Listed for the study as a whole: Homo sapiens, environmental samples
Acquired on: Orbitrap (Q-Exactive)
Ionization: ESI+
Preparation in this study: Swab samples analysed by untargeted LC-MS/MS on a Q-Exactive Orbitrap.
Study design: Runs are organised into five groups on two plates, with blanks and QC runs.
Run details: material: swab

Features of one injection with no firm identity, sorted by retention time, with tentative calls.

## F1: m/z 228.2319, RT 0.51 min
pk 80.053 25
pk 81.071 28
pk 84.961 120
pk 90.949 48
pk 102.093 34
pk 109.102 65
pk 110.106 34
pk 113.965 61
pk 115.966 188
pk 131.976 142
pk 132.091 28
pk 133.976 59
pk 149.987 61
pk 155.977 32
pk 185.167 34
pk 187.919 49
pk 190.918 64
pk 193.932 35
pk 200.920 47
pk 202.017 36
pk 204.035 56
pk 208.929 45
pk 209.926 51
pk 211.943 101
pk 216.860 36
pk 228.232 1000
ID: Best ion formula, uncertain: C14H30NO+. A better scan would help confirm this.

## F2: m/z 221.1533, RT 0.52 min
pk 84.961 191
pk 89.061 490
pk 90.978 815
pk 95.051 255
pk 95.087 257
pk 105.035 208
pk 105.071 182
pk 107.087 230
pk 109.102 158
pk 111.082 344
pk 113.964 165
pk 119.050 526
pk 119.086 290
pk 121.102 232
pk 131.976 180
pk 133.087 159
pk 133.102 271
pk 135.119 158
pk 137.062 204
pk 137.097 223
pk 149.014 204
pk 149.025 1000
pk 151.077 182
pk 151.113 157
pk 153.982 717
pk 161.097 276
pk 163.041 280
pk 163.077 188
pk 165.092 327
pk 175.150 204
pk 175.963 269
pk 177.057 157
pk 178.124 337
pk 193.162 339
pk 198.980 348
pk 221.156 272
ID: Neutral losses: C4H8 to 165.092. C14H21O2+; most likely C14H20O2 as [M+H]+. No structure assigned.

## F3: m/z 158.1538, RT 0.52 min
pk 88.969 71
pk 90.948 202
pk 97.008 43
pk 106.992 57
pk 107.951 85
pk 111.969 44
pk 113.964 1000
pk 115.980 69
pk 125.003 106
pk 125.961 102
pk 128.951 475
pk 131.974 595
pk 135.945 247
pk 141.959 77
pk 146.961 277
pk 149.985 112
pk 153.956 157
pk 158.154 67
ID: The ion is C9H20NO+. A better scan would help confirm this. Much of the strong signal is not assigned to this ion.

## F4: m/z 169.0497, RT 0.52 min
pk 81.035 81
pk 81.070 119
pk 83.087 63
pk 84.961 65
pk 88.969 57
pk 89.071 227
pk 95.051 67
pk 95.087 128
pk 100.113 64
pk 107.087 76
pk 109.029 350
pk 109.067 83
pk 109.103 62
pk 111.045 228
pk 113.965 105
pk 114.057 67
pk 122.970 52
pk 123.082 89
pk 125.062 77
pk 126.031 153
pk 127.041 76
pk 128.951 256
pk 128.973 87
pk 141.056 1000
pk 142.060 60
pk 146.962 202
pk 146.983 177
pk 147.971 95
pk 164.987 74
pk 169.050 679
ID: Neutral losses: C2H4O2 to 109.029. The ion is C8H9O4+. A better scan would help confirm this.

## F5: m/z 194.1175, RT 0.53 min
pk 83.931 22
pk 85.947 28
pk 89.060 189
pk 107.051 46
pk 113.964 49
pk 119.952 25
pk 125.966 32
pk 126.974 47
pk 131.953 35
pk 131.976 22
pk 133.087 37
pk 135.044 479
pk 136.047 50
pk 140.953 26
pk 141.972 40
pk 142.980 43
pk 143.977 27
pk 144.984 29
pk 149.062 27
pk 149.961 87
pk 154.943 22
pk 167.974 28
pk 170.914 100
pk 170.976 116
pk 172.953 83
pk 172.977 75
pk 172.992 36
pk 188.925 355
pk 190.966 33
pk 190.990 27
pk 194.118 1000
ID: Neutral losses: C3H9N to 135.044. The ion is C11H16NO2+.

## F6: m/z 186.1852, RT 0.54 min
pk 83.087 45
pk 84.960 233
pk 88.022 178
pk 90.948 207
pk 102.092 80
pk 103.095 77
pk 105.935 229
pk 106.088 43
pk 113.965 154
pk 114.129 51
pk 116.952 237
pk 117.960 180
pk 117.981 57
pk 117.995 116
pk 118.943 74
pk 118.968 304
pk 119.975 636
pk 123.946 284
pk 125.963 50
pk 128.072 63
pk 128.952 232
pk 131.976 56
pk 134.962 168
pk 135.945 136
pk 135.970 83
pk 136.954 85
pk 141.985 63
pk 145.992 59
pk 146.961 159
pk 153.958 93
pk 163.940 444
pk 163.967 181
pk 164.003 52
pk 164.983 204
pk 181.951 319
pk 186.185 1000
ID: Reads as inorganic or metal-containing ion. (p = 0.80)

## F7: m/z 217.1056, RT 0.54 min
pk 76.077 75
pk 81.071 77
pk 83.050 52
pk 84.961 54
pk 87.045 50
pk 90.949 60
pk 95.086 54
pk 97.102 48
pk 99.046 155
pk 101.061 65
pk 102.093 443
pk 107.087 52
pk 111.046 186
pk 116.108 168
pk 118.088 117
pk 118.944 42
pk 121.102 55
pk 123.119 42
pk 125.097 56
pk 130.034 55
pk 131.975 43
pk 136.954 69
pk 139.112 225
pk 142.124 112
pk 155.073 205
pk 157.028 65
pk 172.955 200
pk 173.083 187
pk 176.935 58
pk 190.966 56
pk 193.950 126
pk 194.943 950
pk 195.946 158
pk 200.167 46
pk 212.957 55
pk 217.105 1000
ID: Fragments with one fitting formula: 107.087 C8H11+, 81.071 C6H9+. No confident formula. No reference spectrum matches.

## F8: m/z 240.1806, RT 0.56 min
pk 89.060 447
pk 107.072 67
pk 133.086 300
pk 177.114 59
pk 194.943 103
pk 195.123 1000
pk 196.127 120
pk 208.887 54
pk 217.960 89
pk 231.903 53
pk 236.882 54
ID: Neutral losses: C2H7N to 195.123. [M+NH4]+ of C10H22O5, probably 3,6,9,12-Tetraoxatetradecan-1-ol, CCOCCOCCOCCOCCO. Class: Organooxygen compounds. A better scan would help confirm this. (p = 0.72).
Possible structures for C10H22O5 [M+NH4]+ (probability): 0.72 3,6,9,12-Tetraoxatetradecan-1-ol, CCOCCOCCOCCOCCO; 0.28 not listed
